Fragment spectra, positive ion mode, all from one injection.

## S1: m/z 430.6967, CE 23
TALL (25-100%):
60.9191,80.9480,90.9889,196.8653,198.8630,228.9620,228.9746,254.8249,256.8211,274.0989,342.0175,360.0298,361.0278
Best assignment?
Reads as inorganic or metal-containing ion. Retention 109 s.

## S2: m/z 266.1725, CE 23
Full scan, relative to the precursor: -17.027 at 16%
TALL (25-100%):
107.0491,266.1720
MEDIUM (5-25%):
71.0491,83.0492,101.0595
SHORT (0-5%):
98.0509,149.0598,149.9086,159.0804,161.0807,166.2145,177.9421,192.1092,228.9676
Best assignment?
No confident formula. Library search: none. Retention 122 s.

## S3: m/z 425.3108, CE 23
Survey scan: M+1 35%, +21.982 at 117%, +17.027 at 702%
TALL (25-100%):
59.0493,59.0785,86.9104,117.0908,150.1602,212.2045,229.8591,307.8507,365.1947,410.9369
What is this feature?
Best ion formula, uncertain: C21H45O8+. Retention 108 s.

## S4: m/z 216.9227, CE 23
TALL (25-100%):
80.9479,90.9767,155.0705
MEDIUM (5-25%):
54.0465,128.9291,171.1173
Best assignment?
Likely salt cluster ion: C2H2O4ClNa4+. The spectrum may be mixed. Retention 114 s.

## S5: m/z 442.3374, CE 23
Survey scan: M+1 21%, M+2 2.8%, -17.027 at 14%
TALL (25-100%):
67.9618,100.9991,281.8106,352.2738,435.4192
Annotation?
Best ion formula, uncertain: C21H48NO8+. A better scan would help confirm this. Retention 115 s.

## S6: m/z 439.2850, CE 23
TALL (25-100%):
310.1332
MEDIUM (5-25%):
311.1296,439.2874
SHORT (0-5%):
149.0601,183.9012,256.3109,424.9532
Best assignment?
Candidate ion formulas, none certain: C29H35N4+ (score 0.30, explains 42%). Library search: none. Retention 119 s.

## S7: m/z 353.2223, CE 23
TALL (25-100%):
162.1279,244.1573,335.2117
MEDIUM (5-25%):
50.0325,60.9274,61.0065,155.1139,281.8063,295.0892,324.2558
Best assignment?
Mass differences fit H2O to 335.2117. Candidate ion formulas, none certain: C22H29N2O2+ (score 0.91, explains 46%). If right, neutral C22H28N2O2, [M+H]+. Under C22H29N2O2+: fragments: 335.2117 C22H27N2O+, 162.1279 C11H16N+. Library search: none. The spectrum may be mixed. Retention 112 s.

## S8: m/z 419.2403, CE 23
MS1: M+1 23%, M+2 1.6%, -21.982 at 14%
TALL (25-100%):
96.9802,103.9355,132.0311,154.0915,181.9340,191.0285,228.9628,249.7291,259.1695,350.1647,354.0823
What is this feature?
Best ion formula, uncertain: C22H36NaO6+. This ion alone may not settle the call. Some main peaks are unassigned, so the spectrum may be mixed. Retention 124 s.

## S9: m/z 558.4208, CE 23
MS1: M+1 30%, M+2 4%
TALL (25-100%):
59.0491 [C3H7O+],117.0910 [C6H13O2+],175.1326 [C9H19O3+],233.1742 [C12H25O4+],512.9485
MEDIUM (5-25%):
66.9175,101.0961 [C6H13O+],104.0603,115.0754 [C6H11O2+],228.9633,291.2174 [C15H31O5+],349.2582,353.2734,416.9252,541.3949 [C27H57O10+ (loss of NH3)],542.1572
SHORT (0-5%):
100.0013,217.9620,320.2743,332.8080
Annotation?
[M+NH4]+ of C27H56O10, probably PPG (9), CC(O)COC(C)COC(C)COC(C)COC(C)COC(C)COC(C)COC(C)COC(C)CO. Retention 125 s.
Ranked candidates for C27H56O10 [M+NH4]+: PPG (9), CC(O)COC(C)COC(C)COC(C)COC(C)COC(C)COC(C)COC(C)COC(C)CO (85%) | none of these (15%)

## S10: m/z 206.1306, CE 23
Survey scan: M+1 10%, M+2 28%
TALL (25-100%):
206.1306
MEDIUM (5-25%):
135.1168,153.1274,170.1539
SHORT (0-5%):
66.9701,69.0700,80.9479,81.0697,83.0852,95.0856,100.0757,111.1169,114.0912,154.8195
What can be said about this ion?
Ion C10H21ClNO+, likely [M+H]+ of C10H20ClNO; structure open. Retention 117 s.

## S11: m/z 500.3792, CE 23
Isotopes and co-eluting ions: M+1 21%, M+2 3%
TALL (25-100%):
59.0492 [C3H7O+],117.0911 [C6H13O2+],175.1332 [C9H19O3+],233.1743 [C12H25O4+],464.5591,483.3490
MEDIUM (5-25%):
60.0821,60.9063,80.9303,92.8590,203.0292,255.1542,353.9192,362.2645,386.3803,427.7819
Identity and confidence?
[M+NH4]+ of C24H50O9, probably PPG (8), CC(O)COC(C)COC(C)COC(C)COC(C)COC(C)COC(C)COC(C)CO. Likely class: Organooxygen compounds. A better scan would help confirm this. Retention 119 s.
Ranked candidates for C24H50O9 [M+NH4]+: PPG (8), CC(O)COC(C)COC(C)COC(C)COC(C)COC(C)COC(C)COC(C)CO (87%) | none of these (13%)

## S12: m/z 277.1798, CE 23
TALL (25-100%):
277.1793 [precursor]
MEDIUM (5-25%):
235.1694 [C15H23O2+ (loss of C2H2O)]
SHORT (0-5%):
53.0282,63.9283,72.0323,80.9889,108.8534,121.1009 [C9H13+],196.1327,259.1694 [C17H23O2+ (loss of H2O)],259.2043
What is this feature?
Best ion formula, uncertain: C17H25O3+. The spectrum may be mixed. Retention 117 s.
Ranked candidates for C17H24O3 [M+H]+: CC1(C)CC(=O)C2=C(C1)OC(=O)CC2C1CCCCC1 (12%) | (6-tert-butyl-2,2,4-trimethyl-3H-1-benzofuran-5-yl) acetate, CC(=O)Oc1c(C(C)(C)C)cc2c(c1C)CC(C)(C)O2 (6%) | CC1=C(C2C(=O)CC(C)(C)CC2=O)C(C)(C)CC(=O)C1 (6%) | none of these (76%)

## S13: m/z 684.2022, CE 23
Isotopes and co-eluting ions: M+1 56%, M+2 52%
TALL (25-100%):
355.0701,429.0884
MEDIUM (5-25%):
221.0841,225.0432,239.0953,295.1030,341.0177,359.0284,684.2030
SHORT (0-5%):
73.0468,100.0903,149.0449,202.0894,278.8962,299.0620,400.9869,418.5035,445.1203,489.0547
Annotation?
Reads as siloxane background ion. Retention 123 s.

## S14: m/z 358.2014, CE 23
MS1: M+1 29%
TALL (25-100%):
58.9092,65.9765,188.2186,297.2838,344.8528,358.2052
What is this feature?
Best ion formula, uncertain: C21H28NO4+. A better scan would help confirm this. Retention 122 s.

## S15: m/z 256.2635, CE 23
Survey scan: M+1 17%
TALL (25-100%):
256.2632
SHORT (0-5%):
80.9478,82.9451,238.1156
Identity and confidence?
Best ion formula, uncertain: C16H34NO+. Retention 121 s.

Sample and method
Organism or sample type: Homo sapiens
Instrument: Thermo Orbitrap Exploris 240
Treatment: HCMV infection (TB40/E-GFP)
Material: cultured fibroblast cells
Strain: HFF-hTERT fibroblasts
Time: 72 hours post infection
Run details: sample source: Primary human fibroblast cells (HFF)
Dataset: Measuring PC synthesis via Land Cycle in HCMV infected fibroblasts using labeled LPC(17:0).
